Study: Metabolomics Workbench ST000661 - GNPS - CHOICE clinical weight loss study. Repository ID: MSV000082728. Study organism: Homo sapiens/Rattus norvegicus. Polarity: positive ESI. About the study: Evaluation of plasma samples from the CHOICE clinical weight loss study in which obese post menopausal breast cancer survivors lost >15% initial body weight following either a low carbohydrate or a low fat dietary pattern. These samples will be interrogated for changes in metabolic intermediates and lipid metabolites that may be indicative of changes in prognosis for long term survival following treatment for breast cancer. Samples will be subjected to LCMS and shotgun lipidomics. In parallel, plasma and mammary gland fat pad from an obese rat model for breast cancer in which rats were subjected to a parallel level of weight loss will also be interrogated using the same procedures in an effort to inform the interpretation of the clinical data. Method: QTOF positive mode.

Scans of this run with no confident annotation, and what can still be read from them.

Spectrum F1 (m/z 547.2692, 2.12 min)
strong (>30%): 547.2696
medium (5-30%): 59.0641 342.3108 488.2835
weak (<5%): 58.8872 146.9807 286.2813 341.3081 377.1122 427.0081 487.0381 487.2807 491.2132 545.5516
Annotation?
Tentative composition C25H45N2O7P2+. Another ion of the same compound would help confirm this.

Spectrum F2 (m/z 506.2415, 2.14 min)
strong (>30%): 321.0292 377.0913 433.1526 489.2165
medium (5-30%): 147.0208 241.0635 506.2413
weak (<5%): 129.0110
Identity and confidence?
Ion C23H42NO7P2+, likely [M+NH4]+ of C23H38O7P2; structure open.
Chance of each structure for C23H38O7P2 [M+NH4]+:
CC(C)(C)c1cc(C(C)(C)C)c(OP2OCC3(CO2)COP(=O)(O)OC3)c(C(C)(C)C)c1 (in silico) 18%
something else 82%
Annotated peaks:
506.2413: C23H42NO7P2+ precursor
489.2165: C23H39O7P2+
433.1526: C19H31O7P2+
377.0913: C15H23O7P2+
321.0292: C11H15O7P2+
241.0635: C11H14O4P+
147.0208: C5H8O3P+

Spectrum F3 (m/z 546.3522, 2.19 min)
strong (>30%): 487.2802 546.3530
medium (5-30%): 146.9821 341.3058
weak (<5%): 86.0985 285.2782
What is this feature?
Likely the lipid LPC 18:0 (C26H54NO7P, [M+Na]+).
Annotated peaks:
546.3530: C26H54NNaO7P+ precursor
487.2802: C23H45NaO7P+
341.3058: C21H41O3+
146.9821: C2H5NaO4P+

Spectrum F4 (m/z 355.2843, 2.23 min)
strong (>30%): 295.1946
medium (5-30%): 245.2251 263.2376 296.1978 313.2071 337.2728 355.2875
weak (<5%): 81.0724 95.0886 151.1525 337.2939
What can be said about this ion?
Composition C21H39O4+; not identified further. This scan alone may not settle the call. Some main peaks are unassigned, so the spectrum may be mixed.

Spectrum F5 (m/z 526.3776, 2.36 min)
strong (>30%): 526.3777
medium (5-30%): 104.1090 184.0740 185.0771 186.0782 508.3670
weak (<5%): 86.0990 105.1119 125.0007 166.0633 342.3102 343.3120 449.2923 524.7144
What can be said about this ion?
Tentative composition C26H55NO7P+. The selected precursor is its M+2 isotope peak.

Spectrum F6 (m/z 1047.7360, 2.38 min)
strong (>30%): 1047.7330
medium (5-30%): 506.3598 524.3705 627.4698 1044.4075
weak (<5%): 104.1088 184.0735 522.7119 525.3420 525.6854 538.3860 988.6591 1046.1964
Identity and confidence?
Composition C52H109N2O14P2+; not identified further.

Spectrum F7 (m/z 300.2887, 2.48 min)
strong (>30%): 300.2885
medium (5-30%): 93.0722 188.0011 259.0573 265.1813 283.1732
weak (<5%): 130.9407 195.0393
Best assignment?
Tentative composition C18H38NO2+.

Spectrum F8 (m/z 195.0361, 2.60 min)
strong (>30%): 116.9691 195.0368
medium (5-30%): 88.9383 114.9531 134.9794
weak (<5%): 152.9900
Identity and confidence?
Reads as inorganic or metal-containing ion.

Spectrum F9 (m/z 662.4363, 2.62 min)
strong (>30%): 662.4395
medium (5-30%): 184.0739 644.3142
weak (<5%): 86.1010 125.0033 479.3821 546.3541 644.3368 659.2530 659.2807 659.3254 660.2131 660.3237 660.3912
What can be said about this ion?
Tentative composition C34H65NO9P+.
Annotated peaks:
662.4395: C34H65NO9P+ precursor
184.0739: C5H15NO4P+

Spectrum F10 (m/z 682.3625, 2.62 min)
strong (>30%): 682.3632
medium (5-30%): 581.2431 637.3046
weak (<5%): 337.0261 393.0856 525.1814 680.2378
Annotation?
Precursor loses C2H7N to 637.3046. Formula candidates: C31H56NO15+ (94% of fragment height).

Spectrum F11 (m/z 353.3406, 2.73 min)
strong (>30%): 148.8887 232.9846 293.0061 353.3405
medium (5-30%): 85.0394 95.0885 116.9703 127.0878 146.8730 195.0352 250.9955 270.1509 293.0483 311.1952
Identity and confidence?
Low-mass fragments fit 127.0878 C6H11N2O+, 85.0394 C3H5N2O+.

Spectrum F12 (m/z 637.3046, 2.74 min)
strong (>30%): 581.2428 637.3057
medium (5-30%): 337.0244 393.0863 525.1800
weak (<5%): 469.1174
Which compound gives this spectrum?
Tentative composition C33H51O8P2+. Another ion of the same compound would help confirm this.
Annotated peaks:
637.3057: C33H51O8P2+ precursor
581.2428: C29H43O8P2+
525.1800: C25H35O8P2+
469.1174: C21H27O8P2+
393.0863: C15H23O8P2+

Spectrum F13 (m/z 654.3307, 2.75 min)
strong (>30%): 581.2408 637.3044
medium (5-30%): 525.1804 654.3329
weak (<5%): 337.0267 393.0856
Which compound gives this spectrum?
Tentative composition C33H54NO8P2+.
Chance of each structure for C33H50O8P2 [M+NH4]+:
CC(C)(C)c1ccc(OP2(=O)OCC3(CO2)COP(=O)(Oc2ccc(C(C)(C)C)cc2C(C)(C)C)OC3)c(C(C)(C)C)c1 38%
something else 62%
Annotated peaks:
654.3329: C33H54NO8P2+ precursor
637.3044: C33H51O8P2+
581.2408: C29H43O8P2+
525.1804: C25H35O8P2+

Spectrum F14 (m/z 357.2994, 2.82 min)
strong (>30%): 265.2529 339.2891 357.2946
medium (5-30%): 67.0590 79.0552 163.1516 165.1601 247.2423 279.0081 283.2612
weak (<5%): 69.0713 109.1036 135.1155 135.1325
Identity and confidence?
Precursor loses H2O to 339.2891. Formula candidates: C21H41O4+ (47% of fragment height). The first would be C21H40O4 as [M+H]+. If C21H41O4+: fragments: 339.2891 C21H39O3+, 265.2529 C18H33O+, 247.2423 C18H31+, 79.0552 C6H7+. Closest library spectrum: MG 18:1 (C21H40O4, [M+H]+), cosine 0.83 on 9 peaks; too weak to name it.

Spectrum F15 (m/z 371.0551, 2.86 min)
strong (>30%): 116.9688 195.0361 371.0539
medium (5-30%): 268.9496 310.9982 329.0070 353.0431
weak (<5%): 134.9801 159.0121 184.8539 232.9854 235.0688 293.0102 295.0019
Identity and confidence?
Reads as metal adduct ion.

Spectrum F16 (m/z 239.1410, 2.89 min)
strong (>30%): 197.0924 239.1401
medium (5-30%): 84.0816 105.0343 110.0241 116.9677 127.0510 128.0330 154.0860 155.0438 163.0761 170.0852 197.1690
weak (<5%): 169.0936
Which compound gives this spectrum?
Low-mass fragments fit 110.0241 C5H4NO2+, 84.0816 C5H10N+. Possible markers: 84.0816 (lysine or pipecolate immonium).

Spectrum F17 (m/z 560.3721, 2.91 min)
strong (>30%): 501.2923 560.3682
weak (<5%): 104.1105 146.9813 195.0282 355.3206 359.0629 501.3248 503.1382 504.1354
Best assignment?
Tentative composition C27H56NNaO7P+. Another ion of the same compound would help confirm this.

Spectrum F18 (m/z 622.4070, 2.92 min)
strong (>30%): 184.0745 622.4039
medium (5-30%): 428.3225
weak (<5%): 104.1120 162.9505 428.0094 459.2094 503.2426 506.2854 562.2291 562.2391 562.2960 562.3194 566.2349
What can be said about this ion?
Composition C31H61NO9P+; not identified further. Class: Glycerophospholipids. This scan alone may not settle the call.
Annotated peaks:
622.4039: C31H61NO9P+ precursor
506.2854: C24H45NO8P+
184.0745: C5H15NO4P+

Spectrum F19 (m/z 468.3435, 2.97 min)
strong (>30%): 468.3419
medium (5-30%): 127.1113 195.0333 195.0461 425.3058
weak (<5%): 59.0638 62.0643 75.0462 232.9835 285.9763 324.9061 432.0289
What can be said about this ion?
Composition C23H51NO6P+; not identified further. This scan alone may not settle the call.

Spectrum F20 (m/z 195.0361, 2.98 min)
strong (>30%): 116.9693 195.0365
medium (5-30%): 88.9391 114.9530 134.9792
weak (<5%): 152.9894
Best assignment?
Reads as inorganic or metal-containing ion.

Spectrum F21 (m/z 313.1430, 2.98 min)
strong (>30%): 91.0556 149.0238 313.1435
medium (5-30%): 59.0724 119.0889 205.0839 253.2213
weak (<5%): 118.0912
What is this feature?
[M+H]+ of C19H20O4; probably Benzyl butyl phthalate, CCCCOC(=O)c1ccccc1C(=O)OCc1ccccc1 or a near isomer. Class: Benzene and substituted derivatives.
Chance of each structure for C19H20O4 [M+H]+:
Benzyl butyl phthalate, CCCCOC(=O)c1ccccc1C(=O)OCc1ccccc1 44%
something else 56%
Annotated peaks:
313.1435: C19H21O4+ precursor
149.0238: C8H5O3+
91.0556: C7H7+

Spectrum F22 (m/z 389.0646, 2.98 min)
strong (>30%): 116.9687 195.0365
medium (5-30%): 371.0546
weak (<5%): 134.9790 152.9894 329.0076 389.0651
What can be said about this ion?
Possibly a dimer of the ion at 195.0365. Precursor loses H2O to 371.0546.

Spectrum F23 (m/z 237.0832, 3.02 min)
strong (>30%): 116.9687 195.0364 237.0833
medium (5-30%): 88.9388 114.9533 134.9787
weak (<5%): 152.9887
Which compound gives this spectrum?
Likely calcium adduct ion: CaC8H21O3S+.

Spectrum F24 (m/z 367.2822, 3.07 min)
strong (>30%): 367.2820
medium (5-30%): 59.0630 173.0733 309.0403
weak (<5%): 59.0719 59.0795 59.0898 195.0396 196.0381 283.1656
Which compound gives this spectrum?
Tentative composition C20H40NaO4+. Another ion of the same compound would help confirm this.

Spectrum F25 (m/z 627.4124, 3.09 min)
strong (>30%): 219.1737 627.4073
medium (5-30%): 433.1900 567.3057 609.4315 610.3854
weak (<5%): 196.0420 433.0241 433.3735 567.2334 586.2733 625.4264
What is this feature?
Formula candidates: C35H55N4O6+ (46% of fragment height).

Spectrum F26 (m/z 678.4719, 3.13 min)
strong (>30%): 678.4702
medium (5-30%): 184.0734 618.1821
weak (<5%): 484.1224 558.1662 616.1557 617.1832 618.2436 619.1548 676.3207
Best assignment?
Tentatively the lipid PC 27:1;O (C35H68NO9P, [M+H]+).
Annotated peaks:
678.4702: C35H69NO9P+ precursor
184.0734: C5H15NO4P+

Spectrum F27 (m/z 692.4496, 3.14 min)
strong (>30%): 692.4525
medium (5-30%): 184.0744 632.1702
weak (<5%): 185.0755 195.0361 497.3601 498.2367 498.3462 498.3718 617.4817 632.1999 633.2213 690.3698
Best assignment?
Tentative composition C35H67NO10P+.
Annotated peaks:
692.4525: C35H67NO10P+ precursor
498.3718: C28H53NO4P+
498.3462: C27H48NO7+
184.0744: C5H15NO4P+

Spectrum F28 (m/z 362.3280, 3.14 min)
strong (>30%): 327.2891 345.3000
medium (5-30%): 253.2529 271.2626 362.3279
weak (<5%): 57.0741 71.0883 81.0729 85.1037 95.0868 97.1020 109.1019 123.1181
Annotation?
Likely the lipid MG 17:0 (C20H40O4, [M+NH4]+).
Annotated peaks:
362.3279: C20H44NO4+ precursor
345.3000: C20H41O4+
327.2891: C20H39O3+
271.2626: C17H35O2+
253.2529: C17H33O+
95.0868: C7H11+

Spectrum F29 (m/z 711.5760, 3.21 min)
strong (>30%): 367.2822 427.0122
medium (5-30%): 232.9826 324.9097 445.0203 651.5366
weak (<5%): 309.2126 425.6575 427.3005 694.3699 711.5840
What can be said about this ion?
Tentative composition C40H80NaO8+.
